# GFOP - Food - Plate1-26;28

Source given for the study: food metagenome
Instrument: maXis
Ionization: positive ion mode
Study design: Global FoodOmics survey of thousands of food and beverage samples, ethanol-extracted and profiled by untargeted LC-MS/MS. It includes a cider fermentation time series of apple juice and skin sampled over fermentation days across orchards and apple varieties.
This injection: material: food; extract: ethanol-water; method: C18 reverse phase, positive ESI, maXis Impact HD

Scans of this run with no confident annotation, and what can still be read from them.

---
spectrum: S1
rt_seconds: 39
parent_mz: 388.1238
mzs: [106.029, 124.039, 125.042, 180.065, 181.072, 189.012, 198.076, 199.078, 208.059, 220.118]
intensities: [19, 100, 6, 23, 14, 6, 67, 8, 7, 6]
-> Best ion formula, uncertain: C16H22NO10+. (p = 0.67).
Peak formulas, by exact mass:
- 106.029 C6H4NO+
- 124.039 C6H6NO2+
- 180.065 C9H10NO3+
- 181.072 C9H11NO3+•
- 198.076 C9H12NO4+
- 208.059 C10H10NO4+
- 220.118 C9H18NO5+

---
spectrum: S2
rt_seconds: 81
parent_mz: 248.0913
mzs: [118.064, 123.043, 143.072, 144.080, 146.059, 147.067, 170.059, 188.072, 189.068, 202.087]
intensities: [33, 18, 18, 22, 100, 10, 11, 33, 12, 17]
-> C13H14NO4+; most likely C13H13NO4 as [M+H]+. No structure assigned. (p = 0.77).
Peak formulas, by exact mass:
- 118.064 C8H8N+
- 123.043 C7H7O2+
- 143.072 C10H9N+•
- 144.080 C10H10N+
- 146.059 C9H8NO+
- 170.059 C11H8NO+

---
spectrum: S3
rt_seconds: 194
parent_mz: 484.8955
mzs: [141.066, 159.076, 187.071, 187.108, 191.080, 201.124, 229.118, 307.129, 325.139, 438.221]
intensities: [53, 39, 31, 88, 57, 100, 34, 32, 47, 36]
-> Formula: undetermined. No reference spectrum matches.

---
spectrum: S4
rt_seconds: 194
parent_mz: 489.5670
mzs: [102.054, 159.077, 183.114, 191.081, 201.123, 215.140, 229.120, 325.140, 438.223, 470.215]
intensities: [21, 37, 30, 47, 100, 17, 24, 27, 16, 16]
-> Small ions: 102.054 C4H8NO2+. Formula: undetermined. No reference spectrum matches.

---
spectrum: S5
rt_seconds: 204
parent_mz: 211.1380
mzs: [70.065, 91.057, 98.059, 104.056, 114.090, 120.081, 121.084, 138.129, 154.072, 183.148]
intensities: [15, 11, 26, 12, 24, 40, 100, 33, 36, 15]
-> Formula: undetermined. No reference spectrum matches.

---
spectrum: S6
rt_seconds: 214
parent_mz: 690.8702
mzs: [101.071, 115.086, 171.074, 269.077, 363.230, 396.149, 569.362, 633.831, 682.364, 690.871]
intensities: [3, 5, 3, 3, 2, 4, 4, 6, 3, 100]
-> Small ions: 115.086 C5H11N2O+, 101.071 C4H9N2O+. Formula: undetermined. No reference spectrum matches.

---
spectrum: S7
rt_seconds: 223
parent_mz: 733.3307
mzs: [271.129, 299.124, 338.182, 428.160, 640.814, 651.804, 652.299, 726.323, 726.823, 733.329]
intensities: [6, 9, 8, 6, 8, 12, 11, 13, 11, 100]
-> Formula: undetermined. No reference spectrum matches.

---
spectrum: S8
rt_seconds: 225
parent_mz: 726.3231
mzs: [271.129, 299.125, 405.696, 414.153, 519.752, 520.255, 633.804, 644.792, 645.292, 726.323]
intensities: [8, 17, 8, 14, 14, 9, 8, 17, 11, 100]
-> Formula: undetermined. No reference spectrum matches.

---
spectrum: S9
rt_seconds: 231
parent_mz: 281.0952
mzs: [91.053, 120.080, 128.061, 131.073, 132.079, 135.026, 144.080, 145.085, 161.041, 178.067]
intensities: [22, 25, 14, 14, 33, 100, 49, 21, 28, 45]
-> C13H17N2O3S+; most likely C13H16N2O3S as [M+H]+. No structure assigned. Class: Carboxylic acids and derivatives. (p = 0.85).
Peak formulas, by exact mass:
- 120.080 C8H10N+
- 128.061 C10H8+•
- 131.073 C9H9N+•
- 135.026 C8H7S+
- 144.080 C10H10N+
- 161.041 C10H9S+
- 178.067 C10H12NS+
Candidates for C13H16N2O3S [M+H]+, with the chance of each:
- O=C(O)CNC(=O)C1CSC(Cc2ccccc2)N1 (in silico) (0.20)
- other (0.80)

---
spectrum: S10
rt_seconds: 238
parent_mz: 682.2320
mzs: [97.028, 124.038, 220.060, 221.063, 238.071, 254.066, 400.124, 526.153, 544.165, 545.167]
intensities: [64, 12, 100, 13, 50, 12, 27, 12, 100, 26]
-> C31H40NO16+; most likely C31H39NO16 as [M+H]+. No structure assigned. (p = 0.82).
Peak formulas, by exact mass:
- 97.028 C5H5O2+
- 124.038 C6H6NO2+
- 220.060 C11H10NO4+
- 238.071 C11H12NO5+
- 254.066 C11H12NO6+
- 400.124 C17H22NO10+
- 526.153 C23H28NO13+
- 544.165 C23H30NO14+

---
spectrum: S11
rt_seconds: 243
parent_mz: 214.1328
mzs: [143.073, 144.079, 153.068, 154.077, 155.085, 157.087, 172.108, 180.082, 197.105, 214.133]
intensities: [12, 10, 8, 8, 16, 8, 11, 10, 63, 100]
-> C13H16N3+; most likely C13H15N3 as [M+H]+. No structure assigned. A better scan would help confirm this. (p = 0.78).
Peak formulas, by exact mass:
- 143.073 C10H9N+•
- 154.077 C12H10+•
- 155.085 C12H11+
- 157.087 C11H11N+•
- 197.105 C13H13N2+
- 214.133 precursor

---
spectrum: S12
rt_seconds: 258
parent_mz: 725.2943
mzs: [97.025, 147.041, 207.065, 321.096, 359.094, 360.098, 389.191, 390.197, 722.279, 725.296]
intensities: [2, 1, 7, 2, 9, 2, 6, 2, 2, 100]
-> Candidate ion formulas, none certain: C40H46NaO11+ (score 0.20, explains 92%). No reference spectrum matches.

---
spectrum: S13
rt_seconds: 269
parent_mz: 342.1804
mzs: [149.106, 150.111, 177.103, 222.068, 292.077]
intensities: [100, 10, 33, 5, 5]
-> Best ion formula, uncertain: C19H24N3O3+. (p = 0.57).
Peak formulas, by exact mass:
- 149.106 C9H13N2+

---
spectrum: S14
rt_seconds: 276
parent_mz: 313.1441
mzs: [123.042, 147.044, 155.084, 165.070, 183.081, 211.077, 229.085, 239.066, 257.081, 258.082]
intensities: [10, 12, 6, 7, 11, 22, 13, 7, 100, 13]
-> [M+H]+ of C19H20O4; a weak lead is CC(C)=CCc1c(O)cc(C=Cc2ccc(O)c(O)c2)cc1O or something close to it. (p = 0.52).
Peak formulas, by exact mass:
- 147.044 C9H7O2+
- 155.084 C12H11+
- 165.070 C13H9+
- 229.085 C14H13O3+
- 257.081 C15H13O4+
Candidates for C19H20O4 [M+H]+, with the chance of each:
- CC(C)=CCc1c(O)cc(C=Cc2ccc(O)c(O)c2)cc1O (0.24)
- 4'-Prenyloxyresveratrol, CC(C)=CCc1c(O)cc(C=Cc2ccc(O)cc2O)cc1O (0.05)
- CC(C)=CCc1c(O)cc(O)cc1C=Cc1ccc(O)c(O)c1 (0.04)
- other (0.67)

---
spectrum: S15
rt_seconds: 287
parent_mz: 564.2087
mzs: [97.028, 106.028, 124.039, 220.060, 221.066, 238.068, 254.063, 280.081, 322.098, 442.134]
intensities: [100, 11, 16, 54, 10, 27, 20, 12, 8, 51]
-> Best ion formula, uncertain: C27H34NO12+. (p = 0.62).
Peak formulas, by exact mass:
- 97.028 C5H5O2+
- 106.028 C6H4NO+
- 124.039 C6H6NO2+
- 220.060 C11H10NO4+
- 254.063 C11H12NO6+
- 280.081 C13H14NO6+
- 322.098 C8H20NO12+
- 442.134 C19H24NO11+

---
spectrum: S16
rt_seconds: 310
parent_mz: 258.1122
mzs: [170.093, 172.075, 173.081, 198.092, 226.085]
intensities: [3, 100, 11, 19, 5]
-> Best ion formula, uncertain: C15H16NO3+. (p = 0.58).
Peak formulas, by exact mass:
- 172.075 C11H10NO+
- 226.085 C14H12NO2+

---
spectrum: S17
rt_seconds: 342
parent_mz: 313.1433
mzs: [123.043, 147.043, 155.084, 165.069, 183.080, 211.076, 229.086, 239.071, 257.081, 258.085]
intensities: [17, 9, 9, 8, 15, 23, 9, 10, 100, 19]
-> [M+H]+ of C19H20O4; a weak lead is CC(C)=CCc1c(O)cc(C=Cc2ccc(O)c(O)c2)cc1O or something close to it. (p = 0.52).
Peak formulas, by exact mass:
- 123.043 C7H7O2+
- 147.043 C9H7O2+
- 155.084 C12H11+
- 165.069 C13H9+
- 183.080 C13H11O+
- 211.076 C14H11O2+
- 229.086 C14H13O3+
- 257.081 C15H13O4+
Candidates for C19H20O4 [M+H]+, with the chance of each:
- CC(C)=CCc1c(O)cc(C=Cc2ccc(O)c(O)c2)cc1O (0.35)
- 4'-Prenyloxyresveratrol, CC(C)=CCc1c(O)cc(C=Cc2ccc(O)cc2O)cc1O (0.05)
- CC(C)=CCc1c(O)cc(O)cc1C=Cc1ccc(O)c(O)c1 (0.04)
- other (0.56)

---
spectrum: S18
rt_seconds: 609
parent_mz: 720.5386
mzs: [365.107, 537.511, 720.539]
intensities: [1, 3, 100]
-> [M+Na]+ of HexCer 34:2;O2, C40H75NO8. Another ion of the same compound would help confirm this. (p = 0.93)

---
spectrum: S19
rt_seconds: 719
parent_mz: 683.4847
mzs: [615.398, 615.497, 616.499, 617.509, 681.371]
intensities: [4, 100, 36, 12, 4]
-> Candidate ion formulas, none certain: C46H67O2S+ (score 0.14, explains 83%). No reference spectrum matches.

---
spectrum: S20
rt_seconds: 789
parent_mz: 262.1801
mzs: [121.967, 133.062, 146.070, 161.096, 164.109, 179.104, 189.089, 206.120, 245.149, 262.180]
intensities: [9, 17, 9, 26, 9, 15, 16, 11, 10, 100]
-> Best ion formula, uncertain: C16H24NO2+. The call may need more than this one scan.
